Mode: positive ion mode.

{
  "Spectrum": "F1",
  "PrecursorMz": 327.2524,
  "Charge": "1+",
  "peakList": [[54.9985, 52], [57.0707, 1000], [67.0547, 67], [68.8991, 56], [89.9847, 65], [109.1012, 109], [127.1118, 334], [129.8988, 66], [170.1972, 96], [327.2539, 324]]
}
Ion formula probably C19H35O4+. Observed at 1480 s.
Peak formulas, by exact mass: 57.0707 C4H9+; 67.0547 C5H7+; 109.1012 C8H13+; 127.1118 C8H15O+; 327.2539 precursor

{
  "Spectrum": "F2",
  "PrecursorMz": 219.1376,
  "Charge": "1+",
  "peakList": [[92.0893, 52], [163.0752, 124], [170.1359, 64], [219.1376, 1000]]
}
Ion formula probably C14H19O2+. Observed at 1470 s.
Peak formulas, by exact mass: 163.0752 C10H11O2+ (loss of C4H8); 219.1376 precursor

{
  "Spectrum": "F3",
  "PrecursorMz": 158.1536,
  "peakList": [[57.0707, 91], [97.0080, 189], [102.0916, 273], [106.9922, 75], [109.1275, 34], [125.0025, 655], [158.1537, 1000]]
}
Likely formula C9H19NO ([M+H]+, ion C9H20NO+). Observed at 1459 s.

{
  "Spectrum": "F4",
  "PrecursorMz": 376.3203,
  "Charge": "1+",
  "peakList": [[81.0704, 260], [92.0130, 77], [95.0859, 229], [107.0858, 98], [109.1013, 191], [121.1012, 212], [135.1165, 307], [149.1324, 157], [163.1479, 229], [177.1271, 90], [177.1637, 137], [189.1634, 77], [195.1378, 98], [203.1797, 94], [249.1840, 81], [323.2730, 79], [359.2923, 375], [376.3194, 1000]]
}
Low-mass fragments fit 163.1479 C12H19+, 149.1324 C11H17+, 121.1012 C9H13+, 109.1013 C8H13+, 107.0858 C8H11+, 95.0859 C7H11+, 81.0704 C6H9+. Observed at 1456 s.

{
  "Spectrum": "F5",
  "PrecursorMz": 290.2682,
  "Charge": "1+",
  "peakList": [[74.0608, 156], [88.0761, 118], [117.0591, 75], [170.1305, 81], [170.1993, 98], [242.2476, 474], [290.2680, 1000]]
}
[M+H]+ of C16H35NO3; a weak lead is N,N-bis(2-hydroxyethyl)dodecan-1-amine oxide, CCCCCCCCCCCC[N+]([O-])(CCO)CCO or something close to it. Class: Organonitrogen compounds. Observed at 1481 s.
Peak formulas, by exact mass: 74.0608 C3H8NO+; 88.0761 C4H10NO+; 242.2476 C15H32NO+ (loss of CH4O2); 290.2680 precursor
Possible structures for C16H35NO3 [M+H]+ (probability): N,N-bis(2-hydroxyethyl)dodecan-1-amine oxide, CCCCCCCCCCCC[N+]([O-])(CCO)CCO: 0.58; something else: 0.42

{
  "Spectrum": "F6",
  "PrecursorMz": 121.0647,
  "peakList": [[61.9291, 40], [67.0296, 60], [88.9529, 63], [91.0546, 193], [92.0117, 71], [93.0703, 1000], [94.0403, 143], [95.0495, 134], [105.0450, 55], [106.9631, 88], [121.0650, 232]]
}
Ion formula probably C8H9O+. Possibly formed in the source. Observed at 1459 s.
Peak formulas, by exact mass: 91.0546 C7H7+ (loss of CH2O); 93.0703 C7H9+ (loss of CO); 95.0495 C6H7O+ (loss of C2H2); 121.0650 precursor

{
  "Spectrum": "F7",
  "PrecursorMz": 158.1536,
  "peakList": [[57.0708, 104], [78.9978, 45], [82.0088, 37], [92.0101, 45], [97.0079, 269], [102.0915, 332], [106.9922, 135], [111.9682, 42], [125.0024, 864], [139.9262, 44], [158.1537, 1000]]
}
Likely formula C9H19NO ([M+H]+, ion C9H20NO+). Observed at 1481 s.

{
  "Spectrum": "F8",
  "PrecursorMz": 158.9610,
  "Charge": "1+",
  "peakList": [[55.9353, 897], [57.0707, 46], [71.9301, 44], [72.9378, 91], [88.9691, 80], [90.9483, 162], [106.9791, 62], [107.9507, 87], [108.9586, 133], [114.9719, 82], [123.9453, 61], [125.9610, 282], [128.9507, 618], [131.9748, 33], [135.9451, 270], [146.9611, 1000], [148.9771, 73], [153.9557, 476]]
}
Reads as inorganic or metal-containing ion. Observed at 1454 s.

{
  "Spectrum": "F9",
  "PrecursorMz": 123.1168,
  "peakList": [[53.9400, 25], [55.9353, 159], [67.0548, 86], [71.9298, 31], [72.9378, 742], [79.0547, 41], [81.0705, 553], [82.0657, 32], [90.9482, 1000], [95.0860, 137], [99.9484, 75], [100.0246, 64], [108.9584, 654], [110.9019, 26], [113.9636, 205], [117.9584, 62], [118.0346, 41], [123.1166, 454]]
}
Ion formula probably C9H15+. The call may need more than this one scan. Observed at 1480 s.

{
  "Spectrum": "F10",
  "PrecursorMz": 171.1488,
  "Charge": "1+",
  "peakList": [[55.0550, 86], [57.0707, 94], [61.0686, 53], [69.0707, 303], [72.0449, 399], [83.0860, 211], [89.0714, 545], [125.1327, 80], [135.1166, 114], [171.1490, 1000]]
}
[M+H]+ of C9H18N2O; best candidate, uncertain: 3-Cyclohexyl-1,1-dimethylurea, CN(C)C(=O)NC1CCCCC1. Observed at 1457 s.
Peak formulas, by exact mass: 55.0550 C4H7+; 57.0707 C4H9+; 69.0707 C5H9+; 72.0449 C3H6NO+ (loss of C6H13N); 83.0860 C6H11+ (loss of C3H8N2O); 89.0714 C3H9N2O+ (loss of C6H10); 171.1490 precursor
Possible structures for C9H18N2O [M+H]+ (probability): 3-Cyclohexyl-1,1-dimethylurea, CN(C)C(=O)NC1CCCCC1: 0.61; something else: 0.39

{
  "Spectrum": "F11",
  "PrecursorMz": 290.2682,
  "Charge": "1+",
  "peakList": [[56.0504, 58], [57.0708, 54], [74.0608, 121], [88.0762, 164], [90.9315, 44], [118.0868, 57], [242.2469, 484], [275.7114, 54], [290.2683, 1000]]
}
Composition C16H36NO3+; not identified further. A better scan would help confirm this. Observed at 1458 s.

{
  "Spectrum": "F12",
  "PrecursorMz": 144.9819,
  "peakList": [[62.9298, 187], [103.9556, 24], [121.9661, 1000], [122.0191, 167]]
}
Reads as inorganic or metal-containing ion. Observed at 1474 s.

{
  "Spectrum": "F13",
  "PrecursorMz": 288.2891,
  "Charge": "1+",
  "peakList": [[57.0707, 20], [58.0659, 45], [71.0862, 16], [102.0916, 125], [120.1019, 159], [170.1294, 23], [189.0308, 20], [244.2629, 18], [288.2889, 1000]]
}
Likely formula C17H38NO2 ([M]+, ion C17H38NO2+). Observed at 1449 s.
Peak formulas, by exact mass: 57.0707 C4H9+; 58.0659 C3H8N+; 71.0862 C5H11+; 102.0916 C5H12NO+; 120.1019 C5H14NO2+; 288.2889 precursor
Possible structures for C17H38NO2 [M]+ (probability): dodecyl-bis(2-hydroxyethyl)-methylazanium, CCCCCCCCCCCC[N+](C)(CCO)CCO: 0.50; 2,3-dihydroxypropyl-dodecyl-dimethylazanium, CCCCCCCCCCCC[N+](C)(C)CC(O)CO: 0.06; something else: 0.44

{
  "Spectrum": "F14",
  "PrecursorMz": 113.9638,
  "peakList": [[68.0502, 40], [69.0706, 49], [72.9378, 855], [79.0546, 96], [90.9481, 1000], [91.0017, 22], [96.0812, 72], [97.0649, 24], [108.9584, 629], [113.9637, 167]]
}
Reads as iron adduct ion (FeC2H4NO+). Observed at 1441 s.

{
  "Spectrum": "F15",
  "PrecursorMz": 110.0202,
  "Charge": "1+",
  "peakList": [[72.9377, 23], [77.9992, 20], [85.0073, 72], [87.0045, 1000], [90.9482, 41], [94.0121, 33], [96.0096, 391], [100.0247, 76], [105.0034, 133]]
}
Reads as magnesium adduct ion (MgC2H4N3O+). Observed at 1468 s.

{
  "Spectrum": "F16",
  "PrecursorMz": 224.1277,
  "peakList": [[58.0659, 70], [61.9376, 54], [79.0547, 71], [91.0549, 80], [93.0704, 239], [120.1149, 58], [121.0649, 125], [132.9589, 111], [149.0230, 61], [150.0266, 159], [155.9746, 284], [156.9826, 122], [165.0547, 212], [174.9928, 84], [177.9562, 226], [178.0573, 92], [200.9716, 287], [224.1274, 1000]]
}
Ion formula probably C12H18NO3+. Observed at 1463 s.

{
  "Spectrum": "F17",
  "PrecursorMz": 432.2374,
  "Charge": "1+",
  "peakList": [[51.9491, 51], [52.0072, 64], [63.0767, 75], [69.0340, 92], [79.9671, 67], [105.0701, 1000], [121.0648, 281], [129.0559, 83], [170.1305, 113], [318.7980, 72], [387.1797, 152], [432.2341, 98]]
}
Ion formula probably C24H34NO6+. Observed at 1453 s.
Peak formulas, by exact mass: 69.0340 C4H5O+; 105.0701 C8H9+; 121.0648 C8H9O+; 129.0559 C6H9O3+; 387.1797 C22H27O6+ (loss of C2H7N); 432.2341 precursor

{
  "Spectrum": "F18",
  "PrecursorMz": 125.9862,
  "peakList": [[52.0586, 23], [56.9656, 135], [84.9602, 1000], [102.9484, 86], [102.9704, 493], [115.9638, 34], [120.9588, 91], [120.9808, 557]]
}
Reads as inorganic or metal-containing ion. Observed at 1476 s.

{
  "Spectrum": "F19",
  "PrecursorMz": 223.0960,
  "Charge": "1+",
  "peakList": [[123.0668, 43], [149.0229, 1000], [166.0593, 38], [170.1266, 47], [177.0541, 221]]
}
[M+H]+ of C12H14O4; best candidate, uncertain: Diethyl phthalate, CCOC(=O)c1ccccc1C(=O)OCC. Observed at 1458 s.
Peak formulas, by exact mass: 149.0229 C8H5O3+ (loss of C4H10O); 177.0541 C10H9O3+ (loss of C2H6O)
Possible structures for C12H14O4 [M+H]+ (probability): Diethyl phthalate, CCOC(=O)c1ccccc1C(=O)OCC: 0.68; Monobutyl phthalate, CCCCOC(=O)c1ccccc1C(=O)O: 0.07; something else: 0.25

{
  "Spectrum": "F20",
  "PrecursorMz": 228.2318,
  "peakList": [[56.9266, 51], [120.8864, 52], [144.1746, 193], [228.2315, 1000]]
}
Likely formula C14H29NO ([M+H]+, ion C14H30NO+). Observed at 1440 s.
Peak formulas, by exact mass: 144.1746 C9H22N+ (loss of C5H8O); 228.2315 precursor
Possible structures for C14H29NO [M+H]+ (probability): 3-methyl-N-(7-methyloctyl)butanamide, CC(C)CCCCCCNC(=O)CC(C)C: 0.06; 3-methyl-N-nonylbutanamide, CCCCCCCCCNC(=O)CC(C)C: 0.04; something else: 0.90

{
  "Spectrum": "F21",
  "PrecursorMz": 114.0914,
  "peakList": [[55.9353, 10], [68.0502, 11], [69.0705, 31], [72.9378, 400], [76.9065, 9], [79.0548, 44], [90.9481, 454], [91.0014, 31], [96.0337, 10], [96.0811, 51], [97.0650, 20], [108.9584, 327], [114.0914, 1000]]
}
Ion formula probably C6H12NO+. Much of the strong signal is not assigned to this ion. Observed at 1465 s.

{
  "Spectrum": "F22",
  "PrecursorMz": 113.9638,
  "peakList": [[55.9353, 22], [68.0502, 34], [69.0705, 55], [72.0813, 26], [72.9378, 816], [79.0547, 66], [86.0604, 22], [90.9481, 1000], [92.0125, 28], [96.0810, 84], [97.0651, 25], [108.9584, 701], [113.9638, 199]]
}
Reads as iron adduct ion (FeC2H4NO+). Observed at 1464 s.

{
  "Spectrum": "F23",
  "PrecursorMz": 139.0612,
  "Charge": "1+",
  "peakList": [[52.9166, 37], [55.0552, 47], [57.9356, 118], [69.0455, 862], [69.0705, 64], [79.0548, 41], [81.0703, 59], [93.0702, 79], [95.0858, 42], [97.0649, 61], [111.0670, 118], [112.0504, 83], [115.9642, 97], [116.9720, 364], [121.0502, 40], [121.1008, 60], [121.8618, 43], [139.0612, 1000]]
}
Losses from the precursor: CO to 111.0670. Low-mass fragments fit 112.0504 C4H6N3O+, 111.0670 C4H7N4+, 97.0649 C6H9O+, 93.0702 C7H9+, 69.0705 C5H9+. Observed at 1460 s.

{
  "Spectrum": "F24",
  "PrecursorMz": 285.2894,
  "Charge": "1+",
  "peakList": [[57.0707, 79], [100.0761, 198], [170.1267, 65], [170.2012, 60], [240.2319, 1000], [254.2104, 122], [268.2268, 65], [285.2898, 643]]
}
[M+H]+ of C17H36N2O; probably N-[3-(Dimethylamino)propyl]dodecanamide, CCCCCCCCCCCC(=O)NCCCN(C)C or a near isomer. Observed at 1469 s.
Peak formulas, by exact mass: 57.0707 C4H9+; 100.0761 C5H10NO+; 240.2319 C15H30NO+ (loss of C2H7N); 285.2898 precursor
Possible structures for C17H36N2O [M+H]+ (probability): N-[3-(Dimethylamino)propyl]dodecanamide, CCCCCCCCCCCC(=O)NCCCN(C)C: 0.81; something else: 0.19

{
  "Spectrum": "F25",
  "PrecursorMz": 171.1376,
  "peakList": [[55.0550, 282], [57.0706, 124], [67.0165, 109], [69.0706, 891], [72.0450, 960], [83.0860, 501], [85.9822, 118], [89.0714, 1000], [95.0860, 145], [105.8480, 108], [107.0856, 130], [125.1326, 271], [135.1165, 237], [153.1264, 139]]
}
Likely formula C10H18O2 ([M+H]+, ion C10H19O2+). Observed at 1469 s.
Peak formulas, by exact mass: 55.0550 C4H7+; 57.0706 C4H9+; 69.0706 C5H9+; 83.0860 C6H11+ (loss of C4H8O2); 95.0860 C7H11+ (loss of C3H8O2); 107.0856 C8H11+ (loss of C2H8O2); 125.1326 C9H17+ (loss of CH2O2); 135.1165 C10H15+ (loss of 2 H2O)
Possible structures for C10H18O2 [M+H]+ (probability): 3-hexenyl butyrate, CCC=CCCOC(=O)CCC: 0.24; delta-Decalactone, CCCCCC1CCCC(=O)O1: 0.10; Citronellic acid, CC(C)=CCCC(C)CC(=O)O: 0.06; 3Z-Hexenyl isobutyrate, CCC=CCCOC(=O)C(C)C: 0.04; something else: 0.56

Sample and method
Instrument: Q Exactive
Sample metadata: method: iterative inclusion list acquisition; material: sewage sludge
Dataset: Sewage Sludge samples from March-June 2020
